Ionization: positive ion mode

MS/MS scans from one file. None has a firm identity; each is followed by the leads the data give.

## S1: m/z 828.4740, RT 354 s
| 85.0287 | 100 | "C4H5O2+"
| 92.0277 | 90 |
| 145.0493 | 54 | "C6H9O4+"
| 469.3281 | 56 |
ID: Ion C42H70NO15+, likely [M+NH4]+ of C42H66O15; structure open. Estimated probability 0.76.
Structure candidates for C42H66O15 [M+NH4]+, most likely first: CC1(C)CCC2(C(=O)O)CCC3(C)C(=CCC4C5(C)CCC(OC6OC(CO)C(O)C(O)C6OC6OC(CO)C(O)C(O)C6O)C(C)(C(=O)O)C5CCC43C)C2C1: 0.17; C=C(C)C1CCC2(C(=O)OC3OC(COC4OC(CO)C(O)C(O)C4O)C(O)C(O)C3O)CCC3(C)C(CCC4C5(C)CCC(O)C(C)(C(=O)O)C5CCC43C)C12: 0.07; C=C1CCC2(C(=O)OC3OC(CO)C(O)C(O)C3OC3OC(CO)C(O)C(O)C3O)CCC3(C)C(=CCC4C5(C)CC(O)C(O)C(C)(CO)C5CCC43C)C2C1C: 0.07; other: 0.69

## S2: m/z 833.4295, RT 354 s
| 92.0251 | 33 | "C6H4O+•"
| 92.0313 | 22 |
| 789.4380 | 100 | "C41H66NaO13+ loss of CO2"
| 833.4286 | 88 | "precursor"
ID: Best ion formula, uncertain: C42H66NaO15+. Estimated probability 0.89.

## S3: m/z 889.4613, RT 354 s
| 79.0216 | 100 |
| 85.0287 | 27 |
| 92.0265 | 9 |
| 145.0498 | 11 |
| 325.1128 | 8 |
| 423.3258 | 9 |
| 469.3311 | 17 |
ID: Small ions: 145.0498 C6H9O4+, 85.0287 C4H5O2+.
